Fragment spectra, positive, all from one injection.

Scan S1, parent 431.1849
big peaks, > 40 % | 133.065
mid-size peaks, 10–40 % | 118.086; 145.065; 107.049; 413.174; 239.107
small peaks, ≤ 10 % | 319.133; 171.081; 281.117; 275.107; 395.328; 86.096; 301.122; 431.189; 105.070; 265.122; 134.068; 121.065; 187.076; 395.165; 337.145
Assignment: Composition C27H27O5+; not identified further. A better scan would help confirm this. RT 247 s.
Peak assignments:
431.189 C27H27O5+ precursor
413.174 C27H25O4+ (H2O lost)
395.165 C27H23O3+ (2 H2O lost)
319.133 C21H19O3+
301.122 C21H17O2+
281.117 C18H17O3+
275.107 C19H15O2+
265.122 C18H17O2+
239.107 C16H15O2+
187.076 C12H11O2+
171.081 C12H11O+
145.065 C10H9O+
133.065 C9H9O+
121.065 C8H9O+
107.049 C7H7O+
105.070 C8H9+

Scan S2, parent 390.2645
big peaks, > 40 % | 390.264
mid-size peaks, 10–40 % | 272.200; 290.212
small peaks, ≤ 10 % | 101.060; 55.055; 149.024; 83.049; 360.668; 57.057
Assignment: Composition C23H36NO4+; not identified further. A better scan would help confirm this. RT 251 s.
Peak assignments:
390.264 C23H36NO4+ precursor
290.212 C18H28NO2+
272.200 C18H26NO+
149.024 C8H5O3+
101.060 C5H9O2+
83.049 C5H7O+
55.055 C4H7+

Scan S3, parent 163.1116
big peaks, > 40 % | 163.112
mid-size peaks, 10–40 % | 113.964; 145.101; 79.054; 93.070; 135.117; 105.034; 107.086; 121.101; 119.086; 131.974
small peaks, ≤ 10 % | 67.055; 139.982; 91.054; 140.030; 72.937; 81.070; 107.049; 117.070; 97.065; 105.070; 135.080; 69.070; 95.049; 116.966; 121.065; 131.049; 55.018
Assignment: Composition C11H15O+; not identified further. RT 247 s.
Peak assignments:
163.112 C11H15O+ precursor
145.101 C11H13+ (H2O lost)
135.117 C10H15+ (CO lost)
135.080 C9H11O+ (C2H4 lost)
121.101 C9H13+ (C2H2O lost)
121.065 C8H9O+ (C3H6 lost)
119.086 C9H11+ (C2H4O lost)
117.070 C9H9+ (C2H6O lost)
107.086 C8H11+ (C3H4O lost)
107.049 C7H7O+ (C4H8 lost)
105.070 C8H9+ (C3H6O lost)
105.034 C7H5O+ (C4H10 lost)
97.065 C6H9O+ (C5H6 lost)
95.049 C6H7O+ (C5H8 lost)
93.070 C7H9+ (C4H6O lost)
91.054 C7H7+ (C4H8O lost)
81.070 C6H9+ (C5H6O lost)
79.054 C6H7+ (C5H8O lost)
69.070 C5H9+ (C6H6O lost)
67.055 C5H7+ (C6H8O lost)
55.018 C3H3O+

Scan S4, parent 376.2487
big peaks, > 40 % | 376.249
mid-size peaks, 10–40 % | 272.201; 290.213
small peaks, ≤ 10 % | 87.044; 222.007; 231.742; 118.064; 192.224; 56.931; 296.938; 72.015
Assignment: Ion formula probably C22H34NO4+. A better scan would help confirm this. RT 247 s.

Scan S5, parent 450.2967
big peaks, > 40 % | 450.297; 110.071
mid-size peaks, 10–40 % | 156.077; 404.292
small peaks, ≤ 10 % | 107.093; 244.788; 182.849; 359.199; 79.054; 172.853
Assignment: Ion C24H40N3O5+, likely [M+H]+ of C24H39N3O5; structure open. Class: Carboxylic acids and derivatives. A better scan would help confirm this. RT 232 s.
Peak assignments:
450.297 C24H40N3O5+ precursor
404.292 C23H38N3O3+ (CH2O2 lost)
156.077 C6H10N3O2+
110.071 C5H8N3+
79.054 C6H7+

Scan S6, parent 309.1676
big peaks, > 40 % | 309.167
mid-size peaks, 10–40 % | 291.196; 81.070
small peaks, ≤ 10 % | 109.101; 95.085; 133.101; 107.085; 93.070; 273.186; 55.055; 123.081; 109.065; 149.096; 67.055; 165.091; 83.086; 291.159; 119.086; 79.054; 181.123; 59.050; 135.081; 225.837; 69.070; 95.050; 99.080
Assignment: Ion formula probably C15H26NaO5+. A better scan would help confirm this. RT 252 s.
Peak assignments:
309.167 C15H26NaO5+ precursor
181.123 C11H17O2+
165.091 C10H13O2+
149.096 C10H13O+
135.081 C9H11O+
133.101 C10H13+
123.081 C8H11O+
119.086 C9H11+
109.101 C8H13+
109.065 C7H9O+
107.085 C8H11+
99.080 C6H11O+
95.085 C7H11+
95.050 C6H7O+
93.070 C7H9+
83.086 C6H11+
81.070 C6H9+
79.054 C6H7+
69.070 C5H9+
67.055 C5H7+
59.050 C3H7O+
55.055 C4H7+

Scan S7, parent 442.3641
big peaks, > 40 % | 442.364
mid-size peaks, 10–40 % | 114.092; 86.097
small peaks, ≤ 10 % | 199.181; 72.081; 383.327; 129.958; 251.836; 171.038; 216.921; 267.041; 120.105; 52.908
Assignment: Ion C24H48N3O4+, likely [M+H]+ of C24H47N3O4; structure open. Class: Fatty Acyls. A better scan would help confirm this. RT 238 s.
Ranked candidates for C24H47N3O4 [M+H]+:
CC(=O)NCCCCNCCCCNC(=O)CCCCCCCCCCCCC(=O)O (in silico), p=13%
other, p=87%
Peak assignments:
442.364 C24H48N3O4+ precursor
383.327 C22H43N2O3+ (C2H5NO lost)
199.181 C11H23N2O+
114.092 C6H12NO+
86.097 C5H12N+
72.081 C4H10N+

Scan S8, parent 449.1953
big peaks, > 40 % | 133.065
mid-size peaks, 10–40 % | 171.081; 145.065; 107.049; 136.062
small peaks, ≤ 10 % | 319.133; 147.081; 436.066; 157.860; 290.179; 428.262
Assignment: Ion C27H29O6+, likely [M+H]+ of C27H28O6; structure open. RT 248 s.
Peak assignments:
319.133 C21H19O3+
171.081 C12H11O+
147.081 C10H11O+
145.065 C10H9O+
133.065 C9H9O+
107.049 C7H7O+

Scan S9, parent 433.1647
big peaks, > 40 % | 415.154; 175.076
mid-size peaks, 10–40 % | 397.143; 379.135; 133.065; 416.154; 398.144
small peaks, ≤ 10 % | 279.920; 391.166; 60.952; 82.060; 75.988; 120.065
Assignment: Mass differences fit H2O to 415.154, 2 H2O to 397.143. Tentative formulas, best first: C26H25O6+ (score 0.93, explains 51%). If C26H25O6+: fragment formulas: 415.154 C26H23O5+, 397.143 C26H21O4+, 175.076 C11H11O2+, 133.065 C9H9O+. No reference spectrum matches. RT 245 s.

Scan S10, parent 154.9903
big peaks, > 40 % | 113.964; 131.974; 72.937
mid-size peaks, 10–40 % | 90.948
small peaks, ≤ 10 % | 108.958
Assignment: Reads as inorganic or metal-containing ion. RT 256 s.

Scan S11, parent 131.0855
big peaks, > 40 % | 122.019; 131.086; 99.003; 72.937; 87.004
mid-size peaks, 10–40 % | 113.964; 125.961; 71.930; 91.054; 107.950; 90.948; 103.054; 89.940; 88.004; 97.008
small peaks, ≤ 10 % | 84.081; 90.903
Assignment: Ion formula probably C10H11+. Some main peaks are unassigned, so the spectrum may be mixed. RT 238 s.

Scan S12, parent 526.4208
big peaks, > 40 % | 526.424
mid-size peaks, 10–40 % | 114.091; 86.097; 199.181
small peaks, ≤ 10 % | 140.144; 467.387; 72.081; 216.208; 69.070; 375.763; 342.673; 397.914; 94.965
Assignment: Low-mass fragments fit 140.144 C9H18N+, 114.091 C6H12NO+, 86.097 C5H12N+, 72.081 C4H10N+, 69.070 C5H9+. Possible markers: 86.097 (leucine or isoleucine immonium). Tentative formulas, best first: C29H56N3O5+ (score 0.15, explains 72%). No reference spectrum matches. RT 257 s.

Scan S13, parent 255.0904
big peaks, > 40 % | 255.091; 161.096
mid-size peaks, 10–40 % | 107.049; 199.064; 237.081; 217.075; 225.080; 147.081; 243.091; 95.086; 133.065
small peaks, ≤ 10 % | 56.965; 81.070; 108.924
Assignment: Mass differences fit H2O to 237.081, CH2O to 225.080. Low-mass fragments fit 107.049 C7H7O+, 95.086 C7H11+, 81.070 C6H9+. No formula scored well. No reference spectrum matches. RT 248 s.

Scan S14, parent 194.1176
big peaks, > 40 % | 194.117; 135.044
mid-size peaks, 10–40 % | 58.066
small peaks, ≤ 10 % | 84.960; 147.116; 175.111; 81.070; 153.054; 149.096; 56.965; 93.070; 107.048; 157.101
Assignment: [M]+ of C11H16NO2; best candidate, uncertain: (4-carboxyphenyl)methyl-trimethylazanium, C[N+](C)(C)Cc1ccc(C(=O)O)cc1. RT 254 s.
Ranked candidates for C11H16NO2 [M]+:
(4-carboxyphenyl)methyl-trimethylazanium, C[N+](C)(C)Cc1ccc(C(=O)O)cc1, p=56%
(3-carboxyphenyl)methyl-trimethylazanium, C[N+](C)(C)Cc1cccc(C(=O)O)c1, p=6%
other, p=38%
Peak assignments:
194.117 C11H16NO2+ precursor
135.044 C8H7O2+ (C3H9N lost)
81.070 C6H9+
58.066 C3H8N+

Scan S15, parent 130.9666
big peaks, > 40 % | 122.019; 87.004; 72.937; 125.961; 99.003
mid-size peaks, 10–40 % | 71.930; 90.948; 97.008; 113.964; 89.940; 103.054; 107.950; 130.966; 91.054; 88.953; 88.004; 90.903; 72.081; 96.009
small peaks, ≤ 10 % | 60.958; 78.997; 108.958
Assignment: Likely iron adduct ion: FeC2H5NO2+. RT 239 s.

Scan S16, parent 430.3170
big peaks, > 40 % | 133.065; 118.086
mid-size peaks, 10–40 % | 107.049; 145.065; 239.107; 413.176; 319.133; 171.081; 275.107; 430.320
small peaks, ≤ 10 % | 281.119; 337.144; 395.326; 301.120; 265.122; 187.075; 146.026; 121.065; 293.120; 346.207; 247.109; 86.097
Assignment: Low-mass fragments fit 118.086 C5H12NO2+, 107.049 C7H7O+. Tentative formulas, best first: C23H44NO6+ (score 0.36, explains 46%). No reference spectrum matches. RT 246 s.

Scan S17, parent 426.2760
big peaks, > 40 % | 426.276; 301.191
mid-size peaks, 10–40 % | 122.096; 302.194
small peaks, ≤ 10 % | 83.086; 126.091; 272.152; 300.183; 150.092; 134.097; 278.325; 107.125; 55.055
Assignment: Ion formula probably C25H36N3O3+. RT 248 s.
Peak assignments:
426.276 C25H36N3O3+ precursor
301.191 C18H25N2O2+
150.092 C9H12NO+
126.091 C7H12NO+
122.096 C8H12N+
83.086 C6H11+

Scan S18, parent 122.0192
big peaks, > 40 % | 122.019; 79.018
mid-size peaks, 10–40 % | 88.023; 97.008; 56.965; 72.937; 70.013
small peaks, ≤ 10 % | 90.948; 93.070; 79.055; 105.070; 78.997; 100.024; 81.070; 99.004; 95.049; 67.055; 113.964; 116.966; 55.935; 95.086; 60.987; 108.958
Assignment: No formula scored well. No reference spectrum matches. RT 234 s.

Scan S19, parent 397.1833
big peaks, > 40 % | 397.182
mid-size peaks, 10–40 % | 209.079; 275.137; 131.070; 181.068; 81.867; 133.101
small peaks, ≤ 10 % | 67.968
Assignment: Ion formula probably C18H30NaO8+. RT 232 s.
Peak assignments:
397.182 C18H30NaO8+ precursor
209.079 C9H14NaO4+
133.101 C10H13+
131.070 C6H11O3+

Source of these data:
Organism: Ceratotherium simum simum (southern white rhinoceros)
Instrument: Q Exactive
Study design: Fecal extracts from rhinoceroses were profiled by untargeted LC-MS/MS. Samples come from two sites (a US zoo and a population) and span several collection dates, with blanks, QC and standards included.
Sample metadata: material: feces; extract: methanol-water (1:1); setting: zoo; method: C18 reverse phase, positive ESI, Q Exactive; sex: female; health: healthy; latitude and longitude as deposited: 32.88 N, 117.23 W
Project: SD Zoo - Rhino fecal samples 2019
MassIVE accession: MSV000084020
